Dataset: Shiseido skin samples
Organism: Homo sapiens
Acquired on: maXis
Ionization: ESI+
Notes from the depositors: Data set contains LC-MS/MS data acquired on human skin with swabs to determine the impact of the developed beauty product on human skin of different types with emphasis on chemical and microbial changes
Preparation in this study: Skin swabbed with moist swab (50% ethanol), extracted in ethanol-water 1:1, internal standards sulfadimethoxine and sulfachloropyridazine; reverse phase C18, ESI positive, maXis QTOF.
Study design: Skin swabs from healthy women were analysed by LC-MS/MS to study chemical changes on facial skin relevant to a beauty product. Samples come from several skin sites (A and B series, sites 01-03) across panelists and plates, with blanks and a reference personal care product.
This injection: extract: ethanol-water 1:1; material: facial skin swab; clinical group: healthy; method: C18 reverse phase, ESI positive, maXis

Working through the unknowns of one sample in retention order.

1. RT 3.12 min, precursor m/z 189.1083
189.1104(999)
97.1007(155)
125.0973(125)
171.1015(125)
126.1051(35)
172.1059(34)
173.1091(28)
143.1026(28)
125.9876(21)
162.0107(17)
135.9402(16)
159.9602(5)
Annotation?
Neutral losses: CH2O2 to 143.1026.

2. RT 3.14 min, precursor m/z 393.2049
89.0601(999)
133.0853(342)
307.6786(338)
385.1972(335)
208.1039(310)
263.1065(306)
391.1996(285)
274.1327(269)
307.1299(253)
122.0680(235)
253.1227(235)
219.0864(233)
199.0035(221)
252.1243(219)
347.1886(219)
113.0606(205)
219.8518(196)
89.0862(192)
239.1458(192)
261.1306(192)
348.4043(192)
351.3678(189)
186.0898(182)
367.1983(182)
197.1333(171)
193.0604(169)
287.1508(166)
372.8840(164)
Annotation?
By mass alone: 89.0601 C4H9O2+.

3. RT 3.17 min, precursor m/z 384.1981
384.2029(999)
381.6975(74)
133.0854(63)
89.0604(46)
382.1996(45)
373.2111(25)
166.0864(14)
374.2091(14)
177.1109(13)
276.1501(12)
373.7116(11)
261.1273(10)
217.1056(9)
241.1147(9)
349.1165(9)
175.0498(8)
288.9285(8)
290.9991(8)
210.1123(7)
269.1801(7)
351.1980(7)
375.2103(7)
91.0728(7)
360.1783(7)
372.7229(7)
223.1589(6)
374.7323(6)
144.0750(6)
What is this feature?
By mass alone: 144.0750 C5H10N3O2+, 89.0604 C4H9O2+.

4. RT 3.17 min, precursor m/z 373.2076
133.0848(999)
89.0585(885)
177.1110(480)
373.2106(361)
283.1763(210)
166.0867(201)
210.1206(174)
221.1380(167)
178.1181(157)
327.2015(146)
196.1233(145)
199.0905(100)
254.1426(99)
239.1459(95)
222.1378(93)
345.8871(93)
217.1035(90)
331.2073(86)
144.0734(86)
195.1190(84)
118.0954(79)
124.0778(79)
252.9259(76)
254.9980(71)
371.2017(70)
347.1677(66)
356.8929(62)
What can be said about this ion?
Best ion formula, uncertain: C15H33O10+. Confidence 0.76.

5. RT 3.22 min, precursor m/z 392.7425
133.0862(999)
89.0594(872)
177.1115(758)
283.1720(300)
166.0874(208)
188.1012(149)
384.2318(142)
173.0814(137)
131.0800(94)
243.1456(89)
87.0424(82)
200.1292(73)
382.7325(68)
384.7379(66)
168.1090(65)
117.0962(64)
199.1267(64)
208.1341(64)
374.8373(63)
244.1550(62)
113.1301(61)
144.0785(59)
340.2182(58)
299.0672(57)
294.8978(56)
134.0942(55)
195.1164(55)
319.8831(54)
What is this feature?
By mass alone: 131.0800 C5H11N2O2+, 89.0594 C4H9O2+, 87.0424 C4H7O2+.

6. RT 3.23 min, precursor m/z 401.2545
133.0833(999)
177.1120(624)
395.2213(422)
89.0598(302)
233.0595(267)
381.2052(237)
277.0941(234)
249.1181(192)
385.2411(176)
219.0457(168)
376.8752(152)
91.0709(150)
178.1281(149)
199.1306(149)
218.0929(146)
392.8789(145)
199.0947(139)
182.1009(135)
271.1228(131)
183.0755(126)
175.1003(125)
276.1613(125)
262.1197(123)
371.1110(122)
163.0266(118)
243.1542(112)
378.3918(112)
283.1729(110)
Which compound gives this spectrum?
Best ion formula, uncertain: C21H37O7+. Much of the strong signal is not assigned to this ion.

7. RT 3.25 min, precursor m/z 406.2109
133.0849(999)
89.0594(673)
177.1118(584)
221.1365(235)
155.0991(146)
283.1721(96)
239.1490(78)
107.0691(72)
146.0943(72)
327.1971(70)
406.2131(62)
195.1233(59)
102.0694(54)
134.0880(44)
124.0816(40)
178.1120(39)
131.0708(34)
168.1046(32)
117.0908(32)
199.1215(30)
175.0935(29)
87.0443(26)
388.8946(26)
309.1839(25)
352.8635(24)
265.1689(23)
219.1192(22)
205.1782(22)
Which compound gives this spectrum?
By mass alone: 107.0691 C4H11O3+, 89.0594 C4H9O2+.

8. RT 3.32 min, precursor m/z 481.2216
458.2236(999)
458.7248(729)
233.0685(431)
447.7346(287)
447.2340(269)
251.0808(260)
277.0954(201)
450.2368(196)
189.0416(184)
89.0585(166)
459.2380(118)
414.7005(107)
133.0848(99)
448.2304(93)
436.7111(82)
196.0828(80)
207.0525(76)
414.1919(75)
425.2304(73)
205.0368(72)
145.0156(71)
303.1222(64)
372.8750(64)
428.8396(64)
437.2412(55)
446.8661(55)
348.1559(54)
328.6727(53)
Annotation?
Neutral losses: H2S to 447.2340. By mass alone: 89.0585 C4H9O2+.

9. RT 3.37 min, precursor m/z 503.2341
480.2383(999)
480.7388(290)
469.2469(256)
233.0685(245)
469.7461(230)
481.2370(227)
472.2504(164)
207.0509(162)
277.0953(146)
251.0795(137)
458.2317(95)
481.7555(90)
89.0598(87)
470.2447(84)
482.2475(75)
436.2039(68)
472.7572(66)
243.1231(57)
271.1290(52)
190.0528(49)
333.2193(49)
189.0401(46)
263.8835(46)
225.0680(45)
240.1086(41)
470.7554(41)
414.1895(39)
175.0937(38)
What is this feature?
Neutral losses: H2S to 469.2469. By mass alone: 89.0598 C4H9O2+.

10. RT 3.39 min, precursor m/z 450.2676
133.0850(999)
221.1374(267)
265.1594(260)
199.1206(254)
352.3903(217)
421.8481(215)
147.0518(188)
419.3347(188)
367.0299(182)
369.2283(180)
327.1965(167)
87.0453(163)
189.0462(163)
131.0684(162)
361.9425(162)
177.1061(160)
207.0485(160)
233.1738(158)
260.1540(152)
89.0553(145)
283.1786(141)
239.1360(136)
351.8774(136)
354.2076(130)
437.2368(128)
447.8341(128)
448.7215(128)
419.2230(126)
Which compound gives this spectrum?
Neutral losses: CH5N to 419.2230. By mass alone: 87.0453 C4H7O2+.

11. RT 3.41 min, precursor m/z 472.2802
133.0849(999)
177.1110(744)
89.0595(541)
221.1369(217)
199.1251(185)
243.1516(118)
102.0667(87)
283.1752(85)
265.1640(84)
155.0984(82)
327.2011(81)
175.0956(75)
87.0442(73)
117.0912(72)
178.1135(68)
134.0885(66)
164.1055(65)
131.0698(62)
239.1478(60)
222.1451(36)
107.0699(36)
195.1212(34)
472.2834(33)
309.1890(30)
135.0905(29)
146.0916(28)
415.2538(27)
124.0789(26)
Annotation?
Best ion formula, uncertain: C20H42NO11+. This scan alone may not settle the call. Confidence 0.58.

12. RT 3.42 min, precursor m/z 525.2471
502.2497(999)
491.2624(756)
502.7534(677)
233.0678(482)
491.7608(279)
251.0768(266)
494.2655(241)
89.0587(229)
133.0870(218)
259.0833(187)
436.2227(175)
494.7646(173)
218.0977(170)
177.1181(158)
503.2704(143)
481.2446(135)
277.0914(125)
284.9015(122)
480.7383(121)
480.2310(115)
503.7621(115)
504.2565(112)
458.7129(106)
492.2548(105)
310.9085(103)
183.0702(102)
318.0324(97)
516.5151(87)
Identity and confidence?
Neutral losses: H2S to 491.2624. By mass alone: 89.0587 C4H9O2+.

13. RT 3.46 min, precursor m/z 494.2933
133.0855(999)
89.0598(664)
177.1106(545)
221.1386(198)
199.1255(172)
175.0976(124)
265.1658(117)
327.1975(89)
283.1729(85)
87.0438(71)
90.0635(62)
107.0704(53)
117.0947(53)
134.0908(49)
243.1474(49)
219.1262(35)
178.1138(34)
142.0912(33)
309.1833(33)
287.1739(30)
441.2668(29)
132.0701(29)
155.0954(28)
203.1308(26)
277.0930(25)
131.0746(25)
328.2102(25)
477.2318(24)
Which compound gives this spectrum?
By mass alone: 89.0598 C4H9O2+, 87.0438 C4H7O2+.

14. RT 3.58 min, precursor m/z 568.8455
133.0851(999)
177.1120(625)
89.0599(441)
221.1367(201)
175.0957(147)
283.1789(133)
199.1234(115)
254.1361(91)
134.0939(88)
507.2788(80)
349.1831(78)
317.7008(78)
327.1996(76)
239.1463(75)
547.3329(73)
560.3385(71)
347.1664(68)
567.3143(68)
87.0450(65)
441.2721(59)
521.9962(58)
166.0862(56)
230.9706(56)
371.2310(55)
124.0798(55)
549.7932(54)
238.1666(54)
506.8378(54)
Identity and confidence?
By mass alone: 89.0599 C4H9O2+, 87.0450 C4H7O2+.

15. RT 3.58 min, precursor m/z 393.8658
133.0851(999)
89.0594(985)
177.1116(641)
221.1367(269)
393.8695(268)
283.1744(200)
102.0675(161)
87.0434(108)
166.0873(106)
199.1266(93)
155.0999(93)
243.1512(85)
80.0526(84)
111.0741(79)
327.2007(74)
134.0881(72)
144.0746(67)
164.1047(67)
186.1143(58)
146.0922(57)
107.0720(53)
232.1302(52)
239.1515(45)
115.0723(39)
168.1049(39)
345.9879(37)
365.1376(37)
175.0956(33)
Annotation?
By mass alone: 89.0594 C4H9O2+, 87.0434 C4H7O2+.

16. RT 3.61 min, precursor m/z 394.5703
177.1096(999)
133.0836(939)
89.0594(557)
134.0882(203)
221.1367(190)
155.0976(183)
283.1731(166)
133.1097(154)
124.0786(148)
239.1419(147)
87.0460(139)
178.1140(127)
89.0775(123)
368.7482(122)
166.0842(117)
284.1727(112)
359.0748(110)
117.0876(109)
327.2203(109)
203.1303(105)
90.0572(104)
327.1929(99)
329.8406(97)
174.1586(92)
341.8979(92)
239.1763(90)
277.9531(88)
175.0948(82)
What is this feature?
By mass alone: 174.1586 C8H20N3O+, 89.0594 C4H9O2+, 87.0460 C4H7O2+.

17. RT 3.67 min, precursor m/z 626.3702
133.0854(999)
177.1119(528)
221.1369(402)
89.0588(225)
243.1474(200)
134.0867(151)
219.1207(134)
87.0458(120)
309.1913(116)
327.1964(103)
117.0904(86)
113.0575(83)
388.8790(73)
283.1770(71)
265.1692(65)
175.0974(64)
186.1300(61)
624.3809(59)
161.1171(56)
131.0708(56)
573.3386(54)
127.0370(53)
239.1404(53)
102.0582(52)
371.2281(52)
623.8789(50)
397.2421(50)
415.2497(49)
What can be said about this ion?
Formula candidates: C36H52NO8+ (score 0.23, explains 84%). By mass alone: 89.0588 C4H9O2+, 87.0458 C4H7O2+.

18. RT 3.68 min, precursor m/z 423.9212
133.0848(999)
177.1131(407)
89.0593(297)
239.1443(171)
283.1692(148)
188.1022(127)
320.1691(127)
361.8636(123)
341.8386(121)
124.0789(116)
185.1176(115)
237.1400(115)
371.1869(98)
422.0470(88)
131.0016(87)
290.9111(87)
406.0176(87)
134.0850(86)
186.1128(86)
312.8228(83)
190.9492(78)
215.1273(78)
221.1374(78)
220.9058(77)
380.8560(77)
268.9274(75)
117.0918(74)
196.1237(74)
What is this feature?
By mass alone: 89.0593 C4H9O2+.

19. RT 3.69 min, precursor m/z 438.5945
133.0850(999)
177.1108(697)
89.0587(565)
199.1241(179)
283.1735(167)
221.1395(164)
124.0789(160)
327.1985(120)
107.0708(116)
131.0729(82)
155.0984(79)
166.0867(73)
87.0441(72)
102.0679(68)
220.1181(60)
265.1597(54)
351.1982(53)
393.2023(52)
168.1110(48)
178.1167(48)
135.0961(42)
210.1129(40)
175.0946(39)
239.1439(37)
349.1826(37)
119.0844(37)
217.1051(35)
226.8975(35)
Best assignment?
By mass alone: 89.0587 C4H9O2+, 87.0441 C4H7O2+.
